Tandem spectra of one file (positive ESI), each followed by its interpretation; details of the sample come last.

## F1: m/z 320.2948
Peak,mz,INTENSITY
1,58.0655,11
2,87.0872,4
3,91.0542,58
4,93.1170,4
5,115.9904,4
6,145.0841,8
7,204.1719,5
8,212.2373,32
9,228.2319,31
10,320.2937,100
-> C21H38NO+; most likely C21H38NO as [M]+. No structure assigned. Retention time: 5.8 min.
Peak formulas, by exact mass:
m/z 320.2937 C21H38NO+ precursor
m/z 228.2319 C14H30NO+ loss of C7H8
m/z 212.2373 C14H30N+
m/z 91.0542 C7H7+
m/z 58.0655 C3H8N+
Candidates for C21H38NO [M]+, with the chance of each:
benzyl-(12-hydroxydodecyl)-dimethylazanium, C[N+](C)(CCCCCCCCCCCCO)Cc1ccccc1, p=0.30
benzyl-(2-hydroxydodecyl)-dimethylazanium, CCCCCCCCCCC(O)C[N+](C)(C)Cc1ccccc1, p=0.12
benzyl-(11-hydroxydodecyl)-dimethylazanium, CC(O)CCCCCCCCCC[N+](C)(C)Cc1ccccc1, p=0.10
other, p=0.48

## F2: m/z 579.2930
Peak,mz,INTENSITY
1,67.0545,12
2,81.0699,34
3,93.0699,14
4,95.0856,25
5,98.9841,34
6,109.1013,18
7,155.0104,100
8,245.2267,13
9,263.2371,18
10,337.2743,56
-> Tentative composition C27H48O11P+. Class: Glycerophospholipids. Retention time: 5.8 min.
Peak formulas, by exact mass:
m/z 337.2743 C21H37O3+
m/z 263.2371 C18H31O+
m/z 245.2267 C18H29+
m/z 155.0104 C3H8O5P+
m/z 109.1013 C8H13+
m/z 98.9841 H4O4P+
m/z 95.0856 C7H11+
m/z 93.0699 C7H9+
m/z 81.0699 C6H9+
m/z 67.0545 C5H7+

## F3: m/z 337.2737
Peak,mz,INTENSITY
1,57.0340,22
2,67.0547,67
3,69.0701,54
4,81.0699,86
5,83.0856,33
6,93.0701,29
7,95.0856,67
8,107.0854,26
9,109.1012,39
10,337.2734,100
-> Tentatively the lipid MG 18:2 (C21H38O4, [M+H-H2O]+). Retention time: 5.8 min.
Peak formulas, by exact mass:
m/z 337.2734 C21H37O3+ precursor
m/z 109.1012 C8H13+
m/z 107.0854 C8H11+
m/z 95.0856 C7H11+
m/z 93.0701 C7H9+
m/z 83.0856 C6H11+
m/z 81.0699 C6H9+
m/z 69.0701 C5H9+
m/z 67.0547 C5H7+
m/z 57.0340 C3H5O+

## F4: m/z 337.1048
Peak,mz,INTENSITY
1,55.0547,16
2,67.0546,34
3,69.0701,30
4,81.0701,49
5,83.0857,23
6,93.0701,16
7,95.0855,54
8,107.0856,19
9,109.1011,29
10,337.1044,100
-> C18H18NaO5+; most likely C18H18O5 as [M+Na]+. No structure assigned. Retention time: 5.8 min.
Peak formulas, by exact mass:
m/z 337.1044 C18H18NaO5+ precursor
m/z 109.1011 C8H13+
m/z 107.0856 C8H11+
m/z 95.0855 C7H11+
m/z 93.0701 C7H9+
m/z 83.0857 C6H11+
m/z 81.0701 C6H9+
m/z 69.0701 C5H9+
m/z 67.0546 C5H7+
m/z 55.0547 C4H7+

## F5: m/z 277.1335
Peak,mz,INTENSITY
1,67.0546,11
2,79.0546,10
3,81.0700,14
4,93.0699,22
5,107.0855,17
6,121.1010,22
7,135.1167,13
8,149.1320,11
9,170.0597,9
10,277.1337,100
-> Composition C18H17N2O+; not identified further. A better scan would help confirm this. Retention time: 5.9 min.
Peak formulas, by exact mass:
m/z 277.1337 C18H17N2O+ precursor
m/z 170.0597 C11H8NO+
m/z 107.0855 C8H11+
m/z 93.0699 C7H9+
m/z 81.0700 C6H9+
m/z 79.0546 C6H7+
m/z 67.0546 C5H7+

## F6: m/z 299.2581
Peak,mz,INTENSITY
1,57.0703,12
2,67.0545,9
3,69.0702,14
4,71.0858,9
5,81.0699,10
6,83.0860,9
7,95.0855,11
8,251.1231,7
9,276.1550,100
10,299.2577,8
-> Composition C18H35O3+; not identified further. Some main peaks are unassigned, so the spectrum may be mixed. Retention time: 5.9 min.

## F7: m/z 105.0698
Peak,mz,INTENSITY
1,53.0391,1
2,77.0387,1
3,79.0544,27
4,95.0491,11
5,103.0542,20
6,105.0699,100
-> Composition C8H9+; not identified further. Retention time: 5.9 min.

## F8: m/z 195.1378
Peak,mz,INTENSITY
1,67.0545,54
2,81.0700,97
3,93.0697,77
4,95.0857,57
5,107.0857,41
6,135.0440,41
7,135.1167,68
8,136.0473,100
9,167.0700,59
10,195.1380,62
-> Composition C12H19O2+; not identified further. Retention time: 5.9 min.
Peak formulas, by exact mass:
m/z 195.1380 C12H19O2+ precursor
m/z 135.1167 C10H15+ loss of C2H4O2
m/z 107.0857 C8H11+ loss of C4H8O2
m/z 95.0857 C7H11+
m/z 93.0697 C7H9+
m/z 81.0700 C6H9+
m/z 67.0545 C5H7+

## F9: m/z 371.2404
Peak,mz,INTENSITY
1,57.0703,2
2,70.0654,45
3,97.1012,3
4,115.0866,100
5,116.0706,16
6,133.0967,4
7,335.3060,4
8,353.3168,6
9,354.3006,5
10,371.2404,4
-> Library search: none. Formula candidates: C16H31N6O4+ 0.13. By mass alone: 116.0706 C5H10NO2+, 115.0866 C5H11N2O+, 70.0654 C4H8N+. Commonly read as 70.0654 (proline immonium), though other structures fit. Retention time: 5.9 min.

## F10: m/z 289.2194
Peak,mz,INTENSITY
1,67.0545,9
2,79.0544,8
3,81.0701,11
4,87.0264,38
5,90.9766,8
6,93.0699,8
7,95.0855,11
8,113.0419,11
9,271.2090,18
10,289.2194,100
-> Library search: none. Formula candidates: C16H33O2S+ 0.48. Mass differences fit H2O to 271.2090. By mass alone: 81.0701 C6H9+, 79.0544 C6H7+, 67.0545 C5H7+. Retention time: 6.0 min.

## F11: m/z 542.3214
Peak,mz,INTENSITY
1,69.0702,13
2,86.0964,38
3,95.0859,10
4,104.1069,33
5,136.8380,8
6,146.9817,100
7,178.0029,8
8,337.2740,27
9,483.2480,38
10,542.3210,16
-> C26H50NNaO7P+; most likely C26H50NO7P as [M+Na]+. No structure assigned. Class: Glycerophospholipids. Retention time: 6.0 min.
Peak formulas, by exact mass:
m/z 542.3210 C26H50NNaO7P+ precursor
m/z 483.2480 C23H41NaO7P+ loss of C3H9N
m/z 337.2740 C21H37O3+
m/z 146.9817 C2H5NaO4P+
m/z 104.1069 C5H14NO+
m/z 95.0859 C7H11+
m/z 86.0964 C5H12N+
m/z 69.0702 C5H9+

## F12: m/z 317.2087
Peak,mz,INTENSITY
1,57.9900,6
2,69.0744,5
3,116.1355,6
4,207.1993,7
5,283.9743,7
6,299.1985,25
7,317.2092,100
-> Tentative composition C18H30NaO3+. Retention time: 6.0 min.

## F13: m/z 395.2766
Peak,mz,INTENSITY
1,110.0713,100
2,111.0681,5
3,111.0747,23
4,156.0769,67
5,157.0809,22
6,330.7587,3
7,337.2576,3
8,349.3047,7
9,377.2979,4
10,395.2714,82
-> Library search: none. Formula candidates: C19H35N6O3+ 0.11. By mass alone: 156.0769 C6H10N3O2+, 110.0713 C5H8N3+. Commonly read as 110.0713 (histidine immonium), though other structures fit. Retention time: 6.0 min.

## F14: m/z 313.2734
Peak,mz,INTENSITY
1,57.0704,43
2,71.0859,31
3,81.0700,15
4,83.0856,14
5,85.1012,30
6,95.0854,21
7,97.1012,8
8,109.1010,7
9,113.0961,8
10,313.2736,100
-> Likely the lipid MG 16:0 (C19H38O4, [M+H-H2O]+). Retention time: 6.0 min.
Peak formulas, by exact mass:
m/z 313.2736 C19H37O3+ precursor
m/z 113.0961 C7H13O+
m/z 109.1010 C8H13+
m/z 97.1012 C7H13+
m/z 95.0854 C7H11+
m/z 85.1012 C6H13+
m/z 83.0856 C6H11+
m/z 81.0700 C6H9+
m/z 71.0859 C5H11+
m/z 57.0704 C4H9+

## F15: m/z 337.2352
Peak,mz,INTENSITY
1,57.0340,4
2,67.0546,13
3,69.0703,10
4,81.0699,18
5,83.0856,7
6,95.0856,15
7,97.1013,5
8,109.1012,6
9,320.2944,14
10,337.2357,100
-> Tentative composition C18H34NaO4+. Retention time: 6.0 min.
Peak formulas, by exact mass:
m/z 337.2357 C18H34NaO4+ precursor
m/z 109.1012 C8H13+
m/z 97.1013 C7H13+
m/z 95.0856 C7H11+
m/z 83.0856 C6H11+
m/z 81.0699 C6H9+
m/z 69.0703 C5H9+
m/z 67.0546 C5H7+
m/z 57.0340 C3H5O+

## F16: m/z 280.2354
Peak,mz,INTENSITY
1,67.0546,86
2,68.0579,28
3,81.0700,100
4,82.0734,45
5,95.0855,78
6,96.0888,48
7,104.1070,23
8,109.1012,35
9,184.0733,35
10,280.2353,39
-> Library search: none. No formula scored well. By mass alone: 104.1070 C5H14NO+, 67.0546 C5H7+. Commonly read as 104.1070 (choline), though other structures fit. Retention time: 6.1 min.

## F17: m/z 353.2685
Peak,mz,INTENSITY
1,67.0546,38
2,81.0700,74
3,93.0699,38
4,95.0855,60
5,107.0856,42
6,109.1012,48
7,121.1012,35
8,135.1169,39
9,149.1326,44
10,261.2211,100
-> Tentatively the lipid MG 18:3 (C21H36O4, [M+H]+). Retention time: 6.1 min.
Peak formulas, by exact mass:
m/z 261.2211 C18H29O+ loss of C3H8O3
m/z 149.1326 C11H17+
m/z 135.1169 C10H15+
m/z 121.1012 C9H13+
m/z 109.1012 C8H13+
m/z 107.0856 C8H11+
m/z 95.0855 C7H11+
m/z 93.0699 C7H9+
m/z 81.0700 C6H9+
m/z 67.0546 C5H7+

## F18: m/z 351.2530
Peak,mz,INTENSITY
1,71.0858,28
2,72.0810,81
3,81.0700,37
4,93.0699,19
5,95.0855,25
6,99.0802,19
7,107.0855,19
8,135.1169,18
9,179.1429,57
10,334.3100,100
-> Composition C21H35O4+; not identified further. Retention time: 6.1 min.
Peak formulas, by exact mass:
m/z 179.1429 C12H19O+
m/z 135.1169 C10H15+
m/z 107.0855 C8H11+
m/z 99.0802 C6H11O+
m/z 95.0855 C7H11+
m/z 93.0699 C7H9+
m/z 81.0700 C6H9+
m/z 71.0858 C5H11+

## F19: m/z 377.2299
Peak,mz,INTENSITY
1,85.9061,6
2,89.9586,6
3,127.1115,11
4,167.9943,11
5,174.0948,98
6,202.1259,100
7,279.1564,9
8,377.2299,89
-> Composition C20H34NaO5+; not identified further. A better scan would help confirm this. Some main peaks are unassigned, so the spectrum may be mixed. Retention time: 6.1 min.

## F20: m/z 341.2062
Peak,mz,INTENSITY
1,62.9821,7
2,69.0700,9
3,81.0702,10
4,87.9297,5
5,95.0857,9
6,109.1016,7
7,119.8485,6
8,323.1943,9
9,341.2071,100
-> Tentative composition C17H29N2O5+. A better scan would help confirm this. Retention time: 6.3 min.
Peak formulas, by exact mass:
m/z 341.2071 C17H29N2O5+ precursor
m/z 109.1016 C8H13+
m/z 95.0857 C7H11+
m/z 81.0702 C6H9+
m/z 69.0700 C5H9+

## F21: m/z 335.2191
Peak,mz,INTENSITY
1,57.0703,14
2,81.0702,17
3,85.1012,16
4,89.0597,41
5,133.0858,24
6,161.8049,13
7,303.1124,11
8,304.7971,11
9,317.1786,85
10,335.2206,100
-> Tentative composition C18H32NaO4+. A better scan would help confirm this. Retention time: 6.3 min.

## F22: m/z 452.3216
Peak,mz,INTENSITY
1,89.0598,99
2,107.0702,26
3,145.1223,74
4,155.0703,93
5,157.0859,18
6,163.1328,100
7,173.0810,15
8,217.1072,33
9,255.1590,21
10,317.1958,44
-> [M+NH4]+ of C22H42O8, probably Bis[2-(2-butoxyethoxy)ethyl] hexandioate, CCCCOCCOCCOC(=O)CCCCC(=O)OCCOCCOCCCC. Retention time: 6.4 min.
Peak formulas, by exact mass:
m/z 217.1072 C10H17O5+
m/z 173.0810 C8H13O4+
m/z 163.1328 C8H19O3+ (*OCCOCCOCCCC)
m/z 157.0859 C8H13O3+
m/z 155.0703 C8H11O3+
m/z 145.1223 C8H17O2+ (*CCOCCOCCCC)
m/z 107.0702 C4H11O3+
m/z 89.0598 C4H9O2+
Candidates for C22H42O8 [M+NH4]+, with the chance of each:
Bis[2-(2-butoxyethoxy)ethyl] hexandioate, CCCCOCCOCCOC(=O)CCCCC(=O)OCCOCCOCCCC, p=0.71
bis[2-(2-butoxyethoxy)ethyl] 2-propylpropanedioate, CCCCOCCOCCOC(=O)C(CCC)C(=O)OCCOCCOCCCC, p=0.03
other, p=0.26

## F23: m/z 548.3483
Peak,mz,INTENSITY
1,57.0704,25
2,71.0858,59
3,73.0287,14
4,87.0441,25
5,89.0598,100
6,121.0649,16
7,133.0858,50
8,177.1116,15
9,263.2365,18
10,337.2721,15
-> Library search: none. No formula scored well. By mass alone: 133.0858 C6H13O3+, 121.0649 C8H9O+, 89.0598 C4H9O2+, 87.0441 C4H7O2+, 73.0287 C3H5O2+, 71.0858 C5H11+. Commonly read as 133.0858 (polyethylene glycol unit), 89.0598 (polyethylene glycol unit), though other structures fit. Retention time: 6.5 min.

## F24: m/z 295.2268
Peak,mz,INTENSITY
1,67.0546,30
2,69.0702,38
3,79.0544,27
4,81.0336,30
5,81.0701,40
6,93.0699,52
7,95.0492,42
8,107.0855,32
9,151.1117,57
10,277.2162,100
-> Tentatively the lipid FA 18:3;O (C18H30O3, [M+H]+). Retention time: 6.7 min.
Peak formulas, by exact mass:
m/z 277.2162 C18H29O2+ loss of H2O
m/z 151.1117 C10H15O+
m/z 107.0855 C8H11+
m/z 95.0492 C6H7O+
m/z 93.0699 C7H9+
m/z 81.0701 C6H9+
m/z 81.0336 C5H5O+
m/z 79.0544 C6H7+
m/z 69.0702 C5H9+
m/z 67.0546 C5H7+

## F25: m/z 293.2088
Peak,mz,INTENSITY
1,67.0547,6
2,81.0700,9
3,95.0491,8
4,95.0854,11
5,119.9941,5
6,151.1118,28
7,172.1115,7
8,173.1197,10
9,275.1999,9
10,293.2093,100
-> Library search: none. No formula scored well. By mass alone: 95.0854 C7H11+, 81.0700 C6H9+, 67.0547 C5H7+. Retention time: 6.7 min.

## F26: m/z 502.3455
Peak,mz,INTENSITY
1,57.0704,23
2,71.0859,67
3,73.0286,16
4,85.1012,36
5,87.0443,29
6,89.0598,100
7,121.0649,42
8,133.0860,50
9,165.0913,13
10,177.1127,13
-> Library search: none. No formula scored well. By mass alone: 165.0913 C10H13O2+, 133.0860 C6H13O3+, 121.0649 C8H9O+, 89.0598 C4H9O2+, 87.0443 C4H7O2+, 85.1012 C6H13+, 73.0286 C3H5O2+, 71.0859 C5H11+. Commonly read as 133.0860 (polyethylene glycol unit), 89.0598 (polyethylene glycol unit), though other structures fit. Retention time: 6.7 min.

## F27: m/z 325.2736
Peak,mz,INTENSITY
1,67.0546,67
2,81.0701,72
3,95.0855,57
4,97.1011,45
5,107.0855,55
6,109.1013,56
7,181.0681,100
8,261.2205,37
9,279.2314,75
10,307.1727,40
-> Composition C20H37O3+; not identified further. Class: Fatty Acyls. Retention time: 6.7 min.
Peak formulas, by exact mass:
m/z 279.2314 C18H31O2+ loss of C2H6O
m/z 261.2205 C18H29O+ loss of C2H8O2
m/z 109.1013 C8H13+
m/z 107.0855 C8H11+
m/z 97.1011 C7H13+
m/z 95.0855 C7H11+
m/z 81.0701 C6H9+
m/z 67.0546 C5H7+

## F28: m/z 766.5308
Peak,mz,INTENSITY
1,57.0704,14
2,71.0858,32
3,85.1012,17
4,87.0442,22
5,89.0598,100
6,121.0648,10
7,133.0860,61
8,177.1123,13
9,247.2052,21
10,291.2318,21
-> [M+NH4]+ of C39H72O13; a weak lead is CCCCCCCCCc1ccc(OCCOCCOCCOCCOCCOCCOCCOCCOCCOCCOCCOCCO)cc1 or something close to it. Class: Phenol ethers. Retention time: 6.8 min.
Peak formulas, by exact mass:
m/z 291.2318 C19H31O2+
m/z 247.2052 C17H27O+
m/z 177.1123 C8H17O4+
m/z 133.0860 C6H13O3+
m/z 121.0648 C8H9O+
m/z 89.0598 C4H9O2+
m/z 87.0442 C4H7O2+
m/z 85.1012 C6H13+
m/z 71.0858 C5H11+
m/z 57.0704 C4H9+
Candidates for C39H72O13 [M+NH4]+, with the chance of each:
CCCCCCCCCc1ccc(OCCOCCOCCOCCOCCOCCOCCOCCOCCOCCOCCOCCO)cc1, p=0.34
CCCCCCC(C)(C)c1ccc(OCCOCCOCCOCCOCCOCCOCCOCCOCCOCCOCCOCCO)cc1, p=0.10
CCC(C)CCC(CC)c1ccc(OCCOCCOCCOCCOCCOCCOCCOCCOCCOCCOCCOCCO)cc1, p=0.06
CCCCC(CCCC)c1ccc(OCCOCCOCCOCCOCCOCCOCCOCCOCCOCCOCCOCCO)cc1, p=0.03
other, p=0.47

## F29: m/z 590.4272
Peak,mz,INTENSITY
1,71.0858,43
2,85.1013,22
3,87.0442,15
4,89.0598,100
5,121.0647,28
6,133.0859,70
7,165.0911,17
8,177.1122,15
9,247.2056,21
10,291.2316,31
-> [M+NH4]+ of C31H56O9; a weak lead is CCCCCCCCCc1ccc(OCCOCCOCCOCCOCCOCCOCCOCCO)cc1 or something close to it. Class: Phenol ethers. Retention time: 6.8 min.
Peak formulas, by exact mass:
m/z 291.2316 C19H31O2+
m/z 247.2056 C17H27O+
m/z 165.0911 C10H13O2+
m/z 121.0647 C8H9O+
m/z 87.0442 C4H7O2+
m/z 85.1013 C6H13+
m/z 71.0858 C5H11+
Candidates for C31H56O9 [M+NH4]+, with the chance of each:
CCCCCCCCCc1ccc(OCCOCCOCCOCCOCCOCCOCCOCCO)cc1, p=0.30
CCCCCCC(C)(C)c1ccc(OCCOCCOCCOCCOCCOCCOCCOCCO)cc1, p=0.20
other, p=0.50

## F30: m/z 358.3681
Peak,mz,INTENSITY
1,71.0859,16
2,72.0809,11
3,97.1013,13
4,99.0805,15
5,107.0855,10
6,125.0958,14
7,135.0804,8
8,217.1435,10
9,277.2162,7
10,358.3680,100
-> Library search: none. Formula candidates: C22H48NO2+ 0.69. The first would be C22H47NO2 as [M+H]+. Under C22H48NO2+: assigned ions: 125.0958 C8H13O+, 107.0855 C8H11+, 99.0805 C6H11O+, 97.1013 C7H13+, 72.0809 C4H10N+, 71.0859 C5H11+. Retention time: 6.9 min.

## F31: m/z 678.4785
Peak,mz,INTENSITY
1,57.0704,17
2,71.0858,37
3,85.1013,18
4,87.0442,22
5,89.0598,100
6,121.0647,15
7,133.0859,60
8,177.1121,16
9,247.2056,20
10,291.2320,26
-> [M+NH4]+ of C35H64O11; a weak lead is CCCCCCCCCc1ccc(OCCOCCOCCOCCOCCOCCOCCOCCOCCOCCO)cc1 or something close to it. Retention time: 6.9 min.
Peak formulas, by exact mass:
m/z 291.2320 C19H31O2+
m/z 247.2056 C17H27O+
m/z 177.1121 C8H17O4+
m/z 133.0859 C6H13O3+
m/z 121.0647 C8H9O+
m/z 89.0598 C4H9O2+
m/z 87.0442 C4H7O2+
m/z 85.1013 C6H13+
m/z 71.0858 C5H11+
m/z 57.0704 C4H9+
Candidates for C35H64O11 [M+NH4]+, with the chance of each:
CCCCCCCCCc1ccc(OCCOCCOCCOCCOCCOCCOCCOCCOCCOCCO)cc1, p=0.18
CCCCCCC(C)(C)c1ccc(OCCOCCOCCOCCOCCOCCOCCOCCOCCOCCO)cc1, p=0.14
CC(C)CC(C)CC(C)c1ccc(OCCOCCOCCOCCOCCOCCOCCOCCOCCOCCO)cc1, p=0.06
other, p=0.62

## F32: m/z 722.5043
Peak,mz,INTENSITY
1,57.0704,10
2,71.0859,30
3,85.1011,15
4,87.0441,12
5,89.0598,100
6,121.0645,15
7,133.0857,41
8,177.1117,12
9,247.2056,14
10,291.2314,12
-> [M+NH4]+ of C37H68O12; a weak lead is CCCCCCCCCc1ccc(OCCOCCOCCOCCOCCOCCOCCOCCOCCOCCOCCO)cc1 or something close to it. Retention time: 6.9 min.
Peak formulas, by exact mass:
m/z 291.2314 C19H31O2+
m/z 247.2056 C17H27O+
m/z 177.1117 C8H17O4+
m/z 133.0857 C6H13O3+
m/z 121.0645 C8H9O+
m/z 89.0598 C4H9O2+
m/z 87.0441 C4H7O2+
m/z 85.1011 C6H13+
m/z 71.0859 C5H11+
m/z 57.0704 C4H9+
Candidates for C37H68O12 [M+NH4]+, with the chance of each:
CCCCCCCCCc1ccc(OCCOCCOCCOCCOCCOCCOCCOCCOCCOCCOCCO)cc1, p=0.37
CCCCCCC(C)(C)c1ccc(OCCOCCOCCOCCOCCOCCOCCOCCOCCOCCOCCO)cc1, p=0.11
CCC(C)CCC(CC)c1ccc(OCCOCCOCCOCCOCCOCCOCCOCCOCCOCCOCCO)cc1, p=0.06
other, p=0.46

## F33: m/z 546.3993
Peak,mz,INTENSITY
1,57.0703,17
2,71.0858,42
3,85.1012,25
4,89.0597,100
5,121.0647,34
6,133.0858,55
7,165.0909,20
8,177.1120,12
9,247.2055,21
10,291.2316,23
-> [M+NH4]+ of C29H52O8; a weak lead is CCCCCCCCCc1ccc(OCCOCCOCCOCCOCCOCCOCCO)cc1 or something close to it. Class: Benzene and substituted derivatives. Retention time: 6.9 min.
Peak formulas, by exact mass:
m/z 291.2316 C19H31O2+
m/z 247.2055 C17H27O+
m/z 165.0909 C10H13O2+
m/z 121.0647 C8H9O+
m/z 85.1012 C6H13+
m/z 71.0858 C5H11+
m/z 57.0703 C4H9+
Candidates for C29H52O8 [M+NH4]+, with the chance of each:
CCCCCCCCCc1ccc(OCCOCCOCCOCCOCCOCCOCCO)cc1, p=0.22
CCCCCCC(C)(C)c1ccc(OCCOCCOCCOCCOCCOCCOCCO)cc1, p=0.18
other, p=0.60

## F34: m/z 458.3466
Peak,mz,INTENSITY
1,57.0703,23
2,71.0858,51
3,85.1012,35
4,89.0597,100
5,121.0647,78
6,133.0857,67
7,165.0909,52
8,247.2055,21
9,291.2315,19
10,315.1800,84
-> [M+NH4]+ of C25H44O6; a weak lead is CCCCCCCCCc1ccc(OCCOCCOCCOCCOCCO)cc1 or something close to it. Class: Benzene and substituted derivatives. Retention time: 6.9 min.
Peak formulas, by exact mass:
m/z 315.1800 C16H27O6+
m/z 247.2055 C17H27O+
m/z 165.0909 C10H13O2+
m/z 121.0647 C8H9O+
m/z 85.1012 C6H13+
m/z 71.0858 C5H11+
m/z 57.0703 C4H9+
Candidates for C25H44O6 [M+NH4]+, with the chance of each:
CCCCCCC(C)(C)c1ccc(OCCOCCOCCOCCOCCO)cc1, p=0.28
CCCCCCCCCc1ccc(OCCOCCOCCOCCOCCO)cc1, p=0.14
other, p=0.58

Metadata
Source given for the study: environmental samples
Mass spectrometer: Q Exactive
Study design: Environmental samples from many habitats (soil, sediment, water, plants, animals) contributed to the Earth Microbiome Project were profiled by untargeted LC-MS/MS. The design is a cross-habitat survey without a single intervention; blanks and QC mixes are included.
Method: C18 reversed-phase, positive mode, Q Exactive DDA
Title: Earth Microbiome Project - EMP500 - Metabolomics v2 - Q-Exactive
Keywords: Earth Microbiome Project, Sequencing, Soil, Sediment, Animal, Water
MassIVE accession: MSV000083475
